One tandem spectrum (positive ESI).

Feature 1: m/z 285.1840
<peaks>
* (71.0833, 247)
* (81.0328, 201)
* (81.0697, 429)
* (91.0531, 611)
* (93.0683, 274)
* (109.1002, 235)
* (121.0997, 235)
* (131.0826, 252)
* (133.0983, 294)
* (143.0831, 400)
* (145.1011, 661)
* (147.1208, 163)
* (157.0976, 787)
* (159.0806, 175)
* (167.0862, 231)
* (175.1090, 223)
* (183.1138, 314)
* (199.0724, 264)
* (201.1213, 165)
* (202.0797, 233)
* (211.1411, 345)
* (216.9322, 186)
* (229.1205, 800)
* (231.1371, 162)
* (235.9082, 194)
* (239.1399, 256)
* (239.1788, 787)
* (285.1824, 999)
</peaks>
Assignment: Composition C19H25O2+; not identified further. Observed at 10.8 min.

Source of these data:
Organism or sample type: Mus musculus
Acquired on: 6545 Q-TOF LC/MS
Material: bronchoalveolar lavage fluid
Health: ARDS
Latitude and longitude as deposited: 40.00 N, 83.02 W
Treatment: ARDS, engineered EVs (IL10)
Extract: chloroform-methanol-water (1:3:1)
Dataset: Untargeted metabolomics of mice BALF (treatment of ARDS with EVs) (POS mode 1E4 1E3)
